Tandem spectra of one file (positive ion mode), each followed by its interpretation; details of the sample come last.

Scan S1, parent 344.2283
	mass: 81.0712 | i: 6
	mass: 84.0820 | i: 4
	mass: 87.0446 | i: 72 | assignment: C4H7O2+
	mass: 88.0485 | i: 2
	mass: 89.0610 | i: 7
	mass: 102.0918 | i: 100
	mass: 123.1170 | i: 20 | assignment: C9H15+
	mass: 128.1082 | i: 4
	mass: 131.0715 | i: 4
	mass: 145.0514 | i: 4
	mass: 175.0966 | i: 36 | assignment: C8H15O4+
	mass: 176.1021 | i: 2
	mass: 181.0506 | i: 2
	mass: 182.0549 | i: 2
	mass: 184.1719 | i: 4
	mass: 194.0468 | i: 2
	mass: 263.1485 | i: 11 | assignment: C12H23O6+ (C2H11NO2 lost)
	mass: 326.2224 | i: 4
	mass: 344.2318 | i: 6 | assignment: C14H34NO8+ precursor
ID: Tentative composition C14H34NO8+. This scan alone may not settle the call. Estimated probability 0.83. Retention time: 1.2 min.

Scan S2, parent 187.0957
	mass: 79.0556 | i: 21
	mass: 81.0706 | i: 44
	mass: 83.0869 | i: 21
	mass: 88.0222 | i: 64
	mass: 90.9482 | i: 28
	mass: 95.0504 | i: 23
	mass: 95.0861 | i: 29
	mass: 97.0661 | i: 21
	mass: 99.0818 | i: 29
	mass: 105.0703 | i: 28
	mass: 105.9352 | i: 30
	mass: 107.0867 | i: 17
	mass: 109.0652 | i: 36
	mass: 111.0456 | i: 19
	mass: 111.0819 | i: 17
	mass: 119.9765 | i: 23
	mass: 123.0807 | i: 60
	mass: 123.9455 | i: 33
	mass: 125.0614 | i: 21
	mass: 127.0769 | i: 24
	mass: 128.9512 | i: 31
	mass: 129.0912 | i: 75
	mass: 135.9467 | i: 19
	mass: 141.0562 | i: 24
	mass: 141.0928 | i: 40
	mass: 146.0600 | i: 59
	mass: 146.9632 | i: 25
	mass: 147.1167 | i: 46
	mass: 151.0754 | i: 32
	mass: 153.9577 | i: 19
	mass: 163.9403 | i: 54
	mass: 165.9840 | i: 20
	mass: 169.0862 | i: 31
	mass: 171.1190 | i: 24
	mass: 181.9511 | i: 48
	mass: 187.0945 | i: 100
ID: Mass differences fit H2O to 169.0862, 2 H2O to 151.0754, CH2O2 + H2O to 123.0807. Small ions: 129.0912 C7H13O2+, 123.0807 C8H11O+, 109.0652 C7H9O+, 95.0861 C7H11+, 81.0706 C6H9+. No confident formula. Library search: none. Retention time: 1.2 min.

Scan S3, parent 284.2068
	mass: 87.0447 | i: 100 | assignment: C4H7O2+
	mass: 89.0603 | i: 54 | assignment: C4H9O2+
	mass: 90.0638 | i: 3
	mass: 103.0396 | i: 15 | assignment: C4H7O3+
	mass: 103.0768 | i: 6
	mass: 131.0703 | i: 20 | assignment: C6H11O3+
	mass: 133.0860 | i: 49
	mass: 134.0909 | i: 4
	mass: 151.0983 | i: 5
	mass: 177.1125 | i: 9
	mass: 195.1257 | i: 4
	mass: 219.1224 | i: 27
	mass: 221.1026 | i: 7
	mass: 237.1335 | i: 10
	mass: 239.1488 | i: 83 | assignment: C10H23O6+ (C2H7N lost)
	mass: 240.1521 | i: 12
	mass: 265.1566 | i: 5
	mass: 266.1596 | i: 2
ID: Tentative composition C12H30NO6+. Estimated probability 0.63. Retention time: 1.2 min.
Ranked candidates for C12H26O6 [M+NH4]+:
0.18 3,6,9,12,15-Pentaoxaheptadecan-1-ol, CCOCCOCCOCCOCCOCCO
0.03 CCOC(COCCOCCOCCO)OCC (in silico)
0.79 none of these

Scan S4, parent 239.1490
	mass: 81.0714 | i: 5
	mass: 87.0454 | i: 4
	mass: 89.0602 | i: 100 | assignment: C4H9O2+
	mass: 90.0636 | i: 6
	mass: 93.0713 | i: 4
	mass: 95.0497 | i: 6 | assignment: C6H7O+
	mass: 95.0869 | i: 4
	mass: 97.0662 | i: 4
	mass: 99.0445 | i: 6 | assignment: C5H7O2+
	mass: 107.0507 | i: 4
	mass: 107.0716 | i: 3
	mass: 107.0868 | i: 3
	mass: 109.0655 | i: 5 | assignment: C7H9O+
	mass: 111.0458 | i: 3
	mass: 121.0661 | i: 3
	mass: 123.0804 | i: 7 | assignment: C8H11O+
	mass: 133.0860 | i: 46
	mass: 135.0822 | i: 4
	mass: 137.0251 | i: 4
	mass: 149.0619 | i: 4
	mass: 151.0771 | i: 3
	mass: 153.0931 | i: 4
	mass: 163.0773 | i: 4
	mass: 177.0936 | i: 6
	mass: 177.1123 | i: 7 | assignment: C8H17O4+ (C2H6O2 lost)
	mass: 179.0697 | i: 9
	mass: 181.0880 | i: 4
	mass: 193.0885 | i: 4
	mass: 194.9438 | i: 7
	mass: 195.1048 | i: 5
	mass: 195.1226 | i: 28 | assignment: C8H19O5+ (C2H4O lost)
	mass: 205.0885 | i: 3
	mass: 217.9627 | i: 5
	mass: 221.0838 | i: 5
	mass: 223.0989 | i: 6
	mass: 239.1475 | i: 6 | assignment: C10H23O6+ precursor
ID: Tentatively pentaethylene glycol, OCCOCCOCCOCCOCCO or a related isomer (C10H22O6, [M+H]+). Estimated probability 0.63. Retention time: 1.3 min.
Ranked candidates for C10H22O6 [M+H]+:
0.43 pentaethylene glycol, OCCOCCOCCOCCOCCO
0.57 none of these

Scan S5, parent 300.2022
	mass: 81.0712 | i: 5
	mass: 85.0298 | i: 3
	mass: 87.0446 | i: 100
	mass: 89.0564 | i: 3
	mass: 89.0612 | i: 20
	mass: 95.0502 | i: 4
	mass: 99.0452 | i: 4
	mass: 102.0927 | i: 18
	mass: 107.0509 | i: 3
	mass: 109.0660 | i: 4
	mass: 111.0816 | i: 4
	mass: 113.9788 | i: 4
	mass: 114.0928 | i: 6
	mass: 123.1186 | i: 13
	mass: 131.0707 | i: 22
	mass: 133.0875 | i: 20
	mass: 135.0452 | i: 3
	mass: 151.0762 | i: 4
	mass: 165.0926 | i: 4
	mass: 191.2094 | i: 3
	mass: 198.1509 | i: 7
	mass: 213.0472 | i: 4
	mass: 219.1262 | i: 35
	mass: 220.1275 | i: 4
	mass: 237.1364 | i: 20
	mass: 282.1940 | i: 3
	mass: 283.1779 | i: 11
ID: Composition C12H30NO7+; not identified further. This scan alone may not settle the call. Retention time: 1.3 min.

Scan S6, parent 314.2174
	mass: 87.0446 | i: 100 | assignment: C4H7O2+
	mass: 88.0482 | i: 4
	mass: 89.0602 | i: 4
	mass: 105.0339 | i: 4
	mass: 114.0928 | i: 2
	mass: 131.0704 | i: 18 | assignment: C6H11O3+
	mass: 149.0598 | i: 19 | assignment: C9H9O2+
	mass: 159.0669 | i: 2
	mass: 175.0965 | i: 14
	mass: 176.0940 | i: 3
	mass: 216.1231 | i: 11 | assignment: C10H18NO4+ (C3H14O3 lost)
	mass: 219.1226 | i: 31 | assignment: C10H19O5+ (C3H13NO2 lost)
	mass: 220.1259 | i: 4
	mass: 237.1330 | i: 12 | assignment: C10H21O6+ (C3H11NO lost)
	mass: 263.1488 | i: 4
ID: Tentative composition C13H32NO7+. This ion alone may not settle the call. Estimated probability 0.84. Retention time: 1.3 min.

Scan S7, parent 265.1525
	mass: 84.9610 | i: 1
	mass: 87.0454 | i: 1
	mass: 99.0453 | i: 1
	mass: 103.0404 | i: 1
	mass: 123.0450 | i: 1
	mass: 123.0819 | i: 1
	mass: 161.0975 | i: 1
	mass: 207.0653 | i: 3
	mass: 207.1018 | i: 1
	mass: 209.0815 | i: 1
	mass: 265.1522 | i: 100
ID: Composition C12H22N2NaO3+; not identified further. This ion alone may not settle the call. Retention time: 1.3 min.

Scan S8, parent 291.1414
	mass: 139.0389 | i: 3
	mass: 259.1151 | i: 100 | assignment: C10H20NaO6+ (CH4O lost)
	mass: 260.1184 | i: 13
	mass: 291.1411 | i: 61 | assignment: C11H24NaO7+ precursor
ID: Tentative composition C11H24NaO7+. This ion alone may not settle the call. Estimated probability 0.68. Retention time: 1.3 min.

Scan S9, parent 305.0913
	mass: 81.0704 | i: 6 | assignment: C6H9+
	mass: 97.0054 | i: 100 | assignment: CH6O3P+
	mass: 99.0808 | i: 9 | assignment: C6H11O+
	mass: 111.0209 | i: 83 | assignment: C2H8O3P+
	mass: 112.0255 | i: 2
	mass: 165.0697 | i: 2
	mass: 177.0700 | i: 3
	mass: 189.0100 | i: 3
	mass: 191.0836 | i: 5 | assignment: C8H16O3P+
	mass: 195.0781 | i: 50 | assignment: C7H16O4P+
	mass: 196.0818 | i: 5
	mass: 209.0938 | i: 24 | assignment: C8H18O4P+ (CH5O3P lost)
	mass: 273.0986 | i: 5
	mass: 305.0907 | i: 21 | assignment: C9H23O7P2+ precursor
ID: Tentative composition C9H23O7P2+. Estimated probability 0.89. Retention time: 1.3 min.

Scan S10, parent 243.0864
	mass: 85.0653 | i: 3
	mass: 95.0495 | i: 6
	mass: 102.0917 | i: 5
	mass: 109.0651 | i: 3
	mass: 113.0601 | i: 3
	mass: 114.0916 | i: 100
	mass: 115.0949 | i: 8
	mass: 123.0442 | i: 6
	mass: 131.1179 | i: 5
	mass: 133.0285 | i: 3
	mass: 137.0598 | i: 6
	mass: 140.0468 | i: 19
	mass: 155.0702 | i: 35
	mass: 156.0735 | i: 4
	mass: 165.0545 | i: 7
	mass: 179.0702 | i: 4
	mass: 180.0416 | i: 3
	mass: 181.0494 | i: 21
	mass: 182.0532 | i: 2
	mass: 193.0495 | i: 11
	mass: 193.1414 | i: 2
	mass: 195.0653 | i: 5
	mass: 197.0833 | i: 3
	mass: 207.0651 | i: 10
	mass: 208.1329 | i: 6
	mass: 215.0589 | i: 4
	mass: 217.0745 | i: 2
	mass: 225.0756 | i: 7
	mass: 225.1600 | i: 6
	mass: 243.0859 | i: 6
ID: Composition C11H15O6+; not identified further. Much of the strong signal is not assigned to this ion. Retention time: 1.3 min.

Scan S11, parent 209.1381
	mass: 89.0602 | i: 65 | assignment: C4H9O2+
	mass: 90.0634 | i: 3
	mass: 95.0495 | i: 2
	mass: 103.0758 | i: 100 | assignment: C5H11O2+ (*CCOCCOC)
	mass: 104.0791 | i: 6
	mass: 105.0336 | i: 3
	mass: 109.0652 | i: 3
	mass: 121.0651 | i: 2
	mass: 121.0861 | i: 3
	mass: 123.0804 | i: 2
	mass: 133.0860 | i: 22
	mass: 147.1015 | i: 5 | assignment: C7H15O3+ (*CCOCCOCCOC)
	mass: 149.0597 | i: 5
	mass: 151.0754 | i: 4
	mass: 165.1117 | i: 3
	mass: 194.1182 | i: 2
	mass: 209.1383 | i: 9 | assignment: C9H21O5+ precursor
ID: [M+H]+ of C9H20O5, probably COCCOCCOCCOCCO. Estimated probability 0.81. Retention time: 1.3 min.
Ranked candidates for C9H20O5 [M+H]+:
0.81 COCCOCCOCCOCCO
0.19 none of these

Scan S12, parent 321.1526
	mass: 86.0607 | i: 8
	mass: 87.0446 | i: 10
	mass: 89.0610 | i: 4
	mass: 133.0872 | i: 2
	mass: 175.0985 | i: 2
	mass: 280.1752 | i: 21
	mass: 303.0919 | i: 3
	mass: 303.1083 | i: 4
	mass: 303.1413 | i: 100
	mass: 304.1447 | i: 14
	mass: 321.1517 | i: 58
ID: Mass differences fit H2O to 303.1413. Small ions: 87.0446 C4H7O2+, 86.0607 C4H8NO+. No confident formula. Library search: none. Retention time: 1.3 min.

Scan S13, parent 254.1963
	mass: 87.0446 | i: 11 | assignment: C4H7O2+
	mass: 89.0602 | i: 29 | assignment: C4H9O2+
	mass: 103.0757 | i: 50 | assignment: C5H11O2+
	mass: 104.0803 | i: 3
	mass: 114.0919 | i: 3
	mass: 121.0873 | i: 2
	mass: 133.0860 | i: 23
	mass: 147.1016 | i: 9
	mass: 165.1141 | i: 3
	mass: 177.1145 | i: 3
	mass: 209.1106 | i: 3
	mass: 209.1383 | i: 100 | assignment: C9H21O5+ (C2H7N lost)
	mass: 210.1449 | i: 13
	mass: 213.9255 | i: 2
	mass: 239.1488 | i: 7
	mass: 254.1961 | i: 19 | assignment: C11H28NO5+ precursor
ID: Ion C11H28NO5+, likely [M+NH4]+ of C11H24O5; structure open. Likely class: Organooxygen compounds. Estimated probability 0.77. Retention time: 1.3 min.
Ranked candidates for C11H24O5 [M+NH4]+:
0.21 1-[2-[2-(2-ethoxyethoxy)ethoxy]ethoxy]-2-methoxyethane, CCOCCOCCOCCOCCOC
0.79 none of these

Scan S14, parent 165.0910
	mass: 79.0549 | i: 3
	mass: 81.0705 | i: 3
	mass: 84.9603 | i: 31
	mass: 85.0654 | i: 3
	mass: 91.0548 | i: 3
	mass: 93.0704 | i: 5 | assignment: C7H9+ (C3H4O2 lost)
	mass: 95.0496 | i: 3
	mass: 95.0860 | i: 8 | assignment: C7H11+ (C3H2O2 lost)
	mass: 102.9707 | i: 6
	mass: 103.0758 | i: 2
	mass: 105.0702 | i: 3
	mass: 107.0495 | i: 4
	mass: 107.0859 | i: 7 | assignment: C8H11+ (C2H2O2 lost)
	mass: 109.0651 | i: 7 | assignment: C7H9O+ (C3H4O lost)
	mass: 118.9632 | i: 3
	mass: 119.0857 | i: 5 | assignment: C9H11+ (CH2O2 lost)
	mass: 120.9812 | i: 2
	mass: 121.0650 | i: 4 | assignment: C8H9O+ (C2H4O lost)
	mass: 121.1012 | i: 3
	mass: 123.0806 | i: 100 | assignment: C8H11O+ (C2H2O lost)
	mass: 124.0839 | i: 11
	mass: 125.0598 | i: 2
	mass: 137.0964 | i: 2
	mass: 141.9789 | i: 9
	mass: 142.9685 | i: 5
	mass: 147.0439 | i: 2
	mass: 147.0803 | i: 5 | assignment: C10H11O+ (H2O lost)
	mass: 148.1119 | i: 5
	mass: 149.0596 | i: 3
	mass: 149.0963 | i: 3
	mass: 165.0911 | i: 8 | assignment: C10H13O2+ precursor
ID: Ion C10H13O2+, likely [M+H]+ of C10H12O2; structure open. Estimated probability 0.83. Retention time: 1.3 min.

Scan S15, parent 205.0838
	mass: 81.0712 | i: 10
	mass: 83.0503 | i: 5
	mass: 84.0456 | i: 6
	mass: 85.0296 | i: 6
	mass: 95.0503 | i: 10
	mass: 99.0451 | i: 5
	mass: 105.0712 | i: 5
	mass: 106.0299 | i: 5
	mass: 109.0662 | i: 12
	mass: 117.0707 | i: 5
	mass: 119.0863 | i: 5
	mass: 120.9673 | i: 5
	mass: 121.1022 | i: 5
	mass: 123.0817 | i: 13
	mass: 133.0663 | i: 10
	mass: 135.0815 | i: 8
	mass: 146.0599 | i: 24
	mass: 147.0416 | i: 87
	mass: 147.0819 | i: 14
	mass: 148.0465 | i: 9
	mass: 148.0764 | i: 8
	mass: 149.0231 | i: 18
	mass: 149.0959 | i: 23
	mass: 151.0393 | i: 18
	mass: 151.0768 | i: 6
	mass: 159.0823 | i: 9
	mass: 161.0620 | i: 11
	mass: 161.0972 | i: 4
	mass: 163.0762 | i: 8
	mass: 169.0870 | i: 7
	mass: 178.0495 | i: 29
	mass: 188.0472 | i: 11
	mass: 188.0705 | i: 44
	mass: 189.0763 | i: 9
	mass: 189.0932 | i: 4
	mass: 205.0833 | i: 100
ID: Tentative composition C10H14NaO3+. This scan alone may not settle the call. Retention time: 1.3 min.

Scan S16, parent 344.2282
	mass: 87.0445 | i: 100 | assignment: C4H7O2+
	mass: 88.0484 | i: 4
	mass: 89.0607 | i: 6 | assignment: C4H9O2+
	mass: 102.0918 | i: 21
	mass: 131.0714 | i: 6 | assignment: C6H11O3+
	mass: 133.0876 | i: 3
	mass: 137.0610 | i: 6
	mass: 146.8967 | i: 3
	mass: 163.0768 | i: 4
	mass: 175.0964 | i: 48 | assignment: C8H15O4+
	mass: 176.1018 | i: 4
	mass: 181.0505 | i: 4
	mass: 259.0925 | i: 3
	mass: 259.1180 | i: 4
	mass: 263.1526 | i: 18
	mass: 281.1632 | i: 3
	mass: 299.0917 | i: 3
	mass: 328.1450 | i: 3
ID: Composition C14H34NO8+; not identified further. This scan alone may not settle the call. Estimated probability 0.91. Retention time: 1.3 min.

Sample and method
Listed for the study as a whole: Homo sapiens, environmental samples
Acquired on: Orbitrap (Q-Exactive)
Preparation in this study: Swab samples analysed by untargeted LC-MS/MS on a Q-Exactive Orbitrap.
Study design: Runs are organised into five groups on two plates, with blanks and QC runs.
Material: swab
